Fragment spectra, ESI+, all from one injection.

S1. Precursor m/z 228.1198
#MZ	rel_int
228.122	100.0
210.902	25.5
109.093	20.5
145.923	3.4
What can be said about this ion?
The ion is C9H19NNaO4+. This ion alone may not settle the call. Observed at 3.2 min.

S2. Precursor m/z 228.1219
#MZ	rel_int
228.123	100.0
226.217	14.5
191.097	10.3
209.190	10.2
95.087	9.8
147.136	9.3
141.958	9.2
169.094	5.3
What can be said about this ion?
Best ion formula, uncertain: C11H18NO4+. This scan alone may not settle the call. Observed at 3.2 min.

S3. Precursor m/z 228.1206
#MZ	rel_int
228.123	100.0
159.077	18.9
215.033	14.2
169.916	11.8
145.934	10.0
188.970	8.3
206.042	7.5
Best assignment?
Best ion formula, uncertain: C11H18NO4+. This scan alone may not settle the call. Observed at 3.3 min.

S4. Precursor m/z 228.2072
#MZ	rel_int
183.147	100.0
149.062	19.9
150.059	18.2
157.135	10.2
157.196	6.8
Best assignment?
Small ions: 157.196 C11H25+. Ranked ion formulas (unconfirmed): C12H26N3O+, score 0.14. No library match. Observed at 3.3 min.

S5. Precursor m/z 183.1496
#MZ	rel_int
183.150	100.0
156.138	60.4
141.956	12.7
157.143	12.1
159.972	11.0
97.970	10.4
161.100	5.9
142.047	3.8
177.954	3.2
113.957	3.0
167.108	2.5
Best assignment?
C10H19N2O+; most likely C10H18N2O as [M+H]+. No structure assigned. This scan alone may not settle the call. Observed at 3.4 min.
Annotated peaks: m/z 183.150 precursor; m/z 156.138 C9H18NO+

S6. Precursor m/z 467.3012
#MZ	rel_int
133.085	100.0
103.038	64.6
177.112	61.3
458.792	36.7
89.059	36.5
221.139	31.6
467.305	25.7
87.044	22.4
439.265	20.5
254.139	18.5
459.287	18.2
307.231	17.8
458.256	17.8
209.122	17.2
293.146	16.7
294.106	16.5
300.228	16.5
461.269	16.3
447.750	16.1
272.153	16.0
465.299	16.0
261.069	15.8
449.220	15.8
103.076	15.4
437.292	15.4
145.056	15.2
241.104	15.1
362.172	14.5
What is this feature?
Precursor loses CH2O to 437.292. Small ions: 103.038 C4H7O3+, 89.059 C4H9O2+, 87.044 C4H7O2+. Commonly read as 89.059 (polyethylene glycol unit), though other structures fit. No confident formula. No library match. Observed at 3.4 min.

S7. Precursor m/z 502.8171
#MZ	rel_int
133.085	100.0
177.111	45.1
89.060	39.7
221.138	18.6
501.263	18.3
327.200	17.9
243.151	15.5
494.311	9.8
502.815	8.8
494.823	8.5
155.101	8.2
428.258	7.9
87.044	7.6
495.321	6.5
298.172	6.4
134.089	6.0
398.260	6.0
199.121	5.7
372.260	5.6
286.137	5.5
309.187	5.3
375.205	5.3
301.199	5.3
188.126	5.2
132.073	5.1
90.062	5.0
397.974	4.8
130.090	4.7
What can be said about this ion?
Small ions: 89.060 C4H9O2+, 87.044 C4H7O2+. Commonly read as 89.060 (polyethylene glycol unit), though other structures fit. No confident formula. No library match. Observed at 3.4 min.

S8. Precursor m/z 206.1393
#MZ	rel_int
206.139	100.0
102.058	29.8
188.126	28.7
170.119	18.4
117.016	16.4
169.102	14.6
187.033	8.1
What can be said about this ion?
The ion is C9H20NO4+. This scan alone may not settle the call. Observed at 3.5 min.

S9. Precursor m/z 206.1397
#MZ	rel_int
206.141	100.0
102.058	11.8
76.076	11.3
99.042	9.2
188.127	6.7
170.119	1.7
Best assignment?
The ion is C9H20NO4+. Observed at 3.5 min.

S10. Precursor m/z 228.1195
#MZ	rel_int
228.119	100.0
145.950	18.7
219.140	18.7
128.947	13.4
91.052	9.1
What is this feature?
The ion is C9H19NNaO4+. This ion alone may not settle the call. Observed at 3.5 min.

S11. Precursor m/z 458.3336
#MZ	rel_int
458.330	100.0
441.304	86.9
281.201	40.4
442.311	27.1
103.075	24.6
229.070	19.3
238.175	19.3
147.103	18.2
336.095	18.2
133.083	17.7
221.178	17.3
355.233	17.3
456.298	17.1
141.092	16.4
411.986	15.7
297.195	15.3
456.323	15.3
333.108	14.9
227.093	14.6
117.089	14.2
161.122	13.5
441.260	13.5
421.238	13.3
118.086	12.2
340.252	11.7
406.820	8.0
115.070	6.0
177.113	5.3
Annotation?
Precursor loses NH3 to 441.304. Small ions: 141.092 C8H13O2+, 118.086 C5H12NO2+. No confident formula. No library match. Observed at 3.6 min.

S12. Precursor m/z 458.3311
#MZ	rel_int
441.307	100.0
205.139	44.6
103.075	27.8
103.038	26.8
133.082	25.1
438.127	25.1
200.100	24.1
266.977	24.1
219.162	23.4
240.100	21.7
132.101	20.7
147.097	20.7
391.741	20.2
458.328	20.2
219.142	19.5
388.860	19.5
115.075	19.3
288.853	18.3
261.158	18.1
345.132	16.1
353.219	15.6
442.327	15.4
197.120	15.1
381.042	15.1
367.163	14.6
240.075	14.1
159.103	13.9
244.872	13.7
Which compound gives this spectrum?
Precursor loses NH3 to 441.307. Small ions: 103.038 C4H7O3+. No confident formula. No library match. Observed at 3.6 min.

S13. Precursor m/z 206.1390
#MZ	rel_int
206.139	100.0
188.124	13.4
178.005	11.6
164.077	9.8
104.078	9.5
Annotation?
Best ion formula, uncertain: C9H20NO4+. Observed at 3.6 min.

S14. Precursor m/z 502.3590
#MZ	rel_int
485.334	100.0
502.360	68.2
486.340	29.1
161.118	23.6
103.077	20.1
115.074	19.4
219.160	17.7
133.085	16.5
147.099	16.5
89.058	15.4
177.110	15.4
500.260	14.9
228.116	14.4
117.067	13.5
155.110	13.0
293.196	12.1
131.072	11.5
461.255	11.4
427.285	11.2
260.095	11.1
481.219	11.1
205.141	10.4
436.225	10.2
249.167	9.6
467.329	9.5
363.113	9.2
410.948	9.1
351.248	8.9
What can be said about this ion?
Precursor loses NH3 to 485.334. Small ions: 103.077 C5H11O2+, 89.058 C4H9O2+. Commonly read as 89.058 (polyethylene glycol unit), though other structures fit. No confident formula. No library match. Observed at 3.6 min.

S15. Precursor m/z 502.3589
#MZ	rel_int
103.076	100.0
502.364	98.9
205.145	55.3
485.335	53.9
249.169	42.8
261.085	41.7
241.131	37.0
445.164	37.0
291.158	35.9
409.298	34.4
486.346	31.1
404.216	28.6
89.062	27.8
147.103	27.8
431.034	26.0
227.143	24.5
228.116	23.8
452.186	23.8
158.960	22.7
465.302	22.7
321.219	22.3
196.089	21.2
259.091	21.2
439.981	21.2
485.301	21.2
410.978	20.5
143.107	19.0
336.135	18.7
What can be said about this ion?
Precursor loses NH3 to 485.335. Ranked ion formulas (unconfirmed): C29H48N3O4+, score 0.14. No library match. Observed at 3.7 min.

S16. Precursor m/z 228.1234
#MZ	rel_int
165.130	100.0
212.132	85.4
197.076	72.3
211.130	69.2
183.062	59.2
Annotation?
Best ion formula, uncertain: C9H19NNaO4+. This ion alone may not settle the call. Observed at 3.7 min.

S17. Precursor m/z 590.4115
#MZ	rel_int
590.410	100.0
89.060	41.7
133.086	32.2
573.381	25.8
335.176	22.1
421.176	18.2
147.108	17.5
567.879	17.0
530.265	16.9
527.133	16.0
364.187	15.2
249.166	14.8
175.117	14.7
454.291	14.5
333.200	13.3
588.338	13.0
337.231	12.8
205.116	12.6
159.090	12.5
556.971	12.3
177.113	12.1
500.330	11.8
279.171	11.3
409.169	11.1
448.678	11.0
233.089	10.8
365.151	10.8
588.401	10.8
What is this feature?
Precursor loses NH3 to 573.381. Small ions: 89.060 C4H9O2+. Commonly read as 89.060 (polyethylene glycol unit), though other structures fit. No confident formula. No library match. Observed at 3.8 min.

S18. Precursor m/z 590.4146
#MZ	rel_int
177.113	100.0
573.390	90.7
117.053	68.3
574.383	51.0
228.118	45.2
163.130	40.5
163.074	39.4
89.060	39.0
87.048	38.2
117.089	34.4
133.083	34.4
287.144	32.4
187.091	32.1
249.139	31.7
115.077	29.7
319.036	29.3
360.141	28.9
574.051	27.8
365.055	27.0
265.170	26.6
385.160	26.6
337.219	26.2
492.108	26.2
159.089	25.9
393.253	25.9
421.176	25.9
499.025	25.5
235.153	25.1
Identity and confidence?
Precursor loses NH3 to 573.390. Small ions: 117.053 C5H9O3+, 89.060 C4H9O2+. Commonly read as 89.060 (polyethylene glycol unit), though other structures fit. No confident formula. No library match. Observed at 3.8 min.

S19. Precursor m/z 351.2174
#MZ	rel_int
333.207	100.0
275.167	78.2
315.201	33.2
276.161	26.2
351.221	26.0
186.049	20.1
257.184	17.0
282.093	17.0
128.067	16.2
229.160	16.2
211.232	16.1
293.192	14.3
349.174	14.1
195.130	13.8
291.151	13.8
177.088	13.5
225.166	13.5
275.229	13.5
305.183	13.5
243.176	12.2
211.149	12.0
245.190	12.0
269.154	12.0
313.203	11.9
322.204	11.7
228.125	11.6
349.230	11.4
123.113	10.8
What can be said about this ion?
Best ion formula, uncertain: C20H31O5+. Much of the strong signal is not assigned to this ion. Observed at 3.8 min.

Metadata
Sample origin: Homo sapiens
MS platform: maXis
Preparation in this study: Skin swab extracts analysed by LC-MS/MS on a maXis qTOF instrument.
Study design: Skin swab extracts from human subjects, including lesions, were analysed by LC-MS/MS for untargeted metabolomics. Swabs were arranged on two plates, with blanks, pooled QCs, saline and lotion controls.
This injection: material: skin swab extract
Title: skin swabs
MassIVE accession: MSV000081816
